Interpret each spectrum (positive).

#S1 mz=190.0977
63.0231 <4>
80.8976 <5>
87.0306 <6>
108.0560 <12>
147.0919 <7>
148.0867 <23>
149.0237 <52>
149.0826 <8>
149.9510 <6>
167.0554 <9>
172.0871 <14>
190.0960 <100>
Ion formula probably C10H12N3O+. Elutes at 9.3 min.

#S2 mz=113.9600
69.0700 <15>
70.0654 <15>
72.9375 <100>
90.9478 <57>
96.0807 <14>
Reads as inorganic or metal-containing ion. Confidence 0.65. Elutes at 9.5 min.

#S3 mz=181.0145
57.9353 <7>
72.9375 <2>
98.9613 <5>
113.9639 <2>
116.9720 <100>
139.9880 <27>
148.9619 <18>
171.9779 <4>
Reads as inorganic or metal-containing ion. Confidence 0.80. Elutes at 9.5 min.

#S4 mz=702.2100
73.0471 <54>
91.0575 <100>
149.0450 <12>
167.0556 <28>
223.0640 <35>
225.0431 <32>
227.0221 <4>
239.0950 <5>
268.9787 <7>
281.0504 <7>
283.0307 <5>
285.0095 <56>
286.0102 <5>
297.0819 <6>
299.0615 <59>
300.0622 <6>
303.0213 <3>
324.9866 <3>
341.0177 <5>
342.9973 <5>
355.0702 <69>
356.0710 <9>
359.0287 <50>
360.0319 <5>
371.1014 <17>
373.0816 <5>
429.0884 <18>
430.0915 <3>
Reads as siloxane background ion. Confidence 0.95. Elutes at 9.3 min.

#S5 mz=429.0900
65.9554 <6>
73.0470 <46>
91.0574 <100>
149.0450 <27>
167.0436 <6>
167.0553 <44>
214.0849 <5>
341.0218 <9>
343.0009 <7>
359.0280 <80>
Reads as siloxane background ion. Confidence 0.95. Elutes at 9.5 min.

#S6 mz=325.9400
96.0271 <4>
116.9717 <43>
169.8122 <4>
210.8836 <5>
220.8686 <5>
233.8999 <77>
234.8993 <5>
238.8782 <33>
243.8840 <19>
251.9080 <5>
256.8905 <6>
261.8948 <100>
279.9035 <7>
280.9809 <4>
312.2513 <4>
Reads as inorganic or metal-containing ion. Confidence 0.80. Elutes at 9.5 min.

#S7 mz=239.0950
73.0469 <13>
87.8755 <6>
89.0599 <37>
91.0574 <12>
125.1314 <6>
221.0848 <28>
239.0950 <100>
Reads as siloxane background ion. Confidence 0.95. Elutes at 9.5 min.

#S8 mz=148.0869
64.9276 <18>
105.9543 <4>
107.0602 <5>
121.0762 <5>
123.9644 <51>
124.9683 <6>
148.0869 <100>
Ion formula probably C8H10N3+. This scan alone may not settle the call. Elutes at 9.5 min.

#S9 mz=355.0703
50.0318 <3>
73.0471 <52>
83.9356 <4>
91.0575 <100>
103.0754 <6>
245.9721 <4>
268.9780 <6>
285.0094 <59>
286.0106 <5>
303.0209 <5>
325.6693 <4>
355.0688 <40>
Reads as siloxane background ion. Confidence 0.95. Elutes at 9.4 min.

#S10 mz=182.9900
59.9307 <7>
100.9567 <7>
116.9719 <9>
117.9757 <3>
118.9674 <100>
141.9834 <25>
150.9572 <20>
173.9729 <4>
Reads as inorganic or metal-containing ion. Confidence 0.80. Elutes at 9.4 min.

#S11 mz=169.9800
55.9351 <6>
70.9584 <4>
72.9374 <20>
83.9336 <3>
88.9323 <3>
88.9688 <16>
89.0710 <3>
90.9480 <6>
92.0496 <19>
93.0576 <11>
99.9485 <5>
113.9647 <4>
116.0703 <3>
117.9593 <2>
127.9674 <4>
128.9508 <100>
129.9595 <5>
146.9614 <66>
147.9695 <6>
Reads as inorganic or metal-containing ion. Confidence 0.80. Elutes at 9.5 min.

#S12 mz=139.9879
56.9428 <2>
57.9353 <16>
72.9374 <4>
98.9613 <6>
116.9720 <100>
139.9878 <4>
Reads as inorganic or metal-containing ion. Confidence 0.80. Elutes at 9.6 min.

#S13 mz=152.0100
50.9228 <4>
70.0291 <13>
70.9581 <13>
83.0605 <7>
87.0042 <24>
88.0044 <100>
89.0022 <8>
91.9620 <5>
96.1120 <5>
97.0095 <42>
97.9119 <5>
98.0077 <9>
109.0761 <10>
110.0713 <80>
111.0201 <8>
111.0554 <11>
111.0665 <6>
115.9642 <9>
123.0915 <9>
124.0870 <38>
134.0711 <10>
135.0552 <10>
No formula scored well. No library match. Elutes at 9.4 min.

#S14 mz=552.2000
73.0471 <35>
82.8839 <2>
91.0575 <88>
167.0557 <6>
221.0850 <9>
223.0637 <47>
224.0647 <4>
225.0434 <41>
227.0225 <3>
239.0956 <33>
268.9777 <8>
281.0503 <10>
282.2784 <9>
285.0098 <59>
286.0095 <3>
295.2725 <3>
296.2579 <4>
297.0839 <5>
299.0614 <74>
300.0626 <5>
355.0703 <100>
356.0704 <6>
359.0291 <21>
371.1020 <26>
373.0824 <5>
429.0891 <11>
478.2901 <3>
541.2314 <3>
No formula scored well. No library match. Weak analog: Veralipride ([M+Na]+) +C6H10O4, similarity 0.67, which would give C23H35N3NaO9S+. Elutes at 9.5 min.

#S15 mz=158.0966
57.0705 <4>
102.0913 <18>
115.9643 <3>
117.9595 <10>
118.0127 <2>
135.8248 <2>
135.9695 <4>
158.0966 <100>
Reads as inorganic or metal-containing ion. This scan alone may not settle the call. Confidence 0.78. Elutes at 9.3 min.

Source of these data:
Sample origin: Mus musculus
Instrument: Q Exactive
Material: stool
Treatment: MV
Strain: C57BL/6N
Time: necropsy
Sleep: ad libitum
Method: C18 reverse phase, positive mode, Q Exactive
Extract: methanol-water (1:1)
Latitude and longitude as deposited: 42.06 N, 87.67 W
Dataset: ONR Primary - Stool
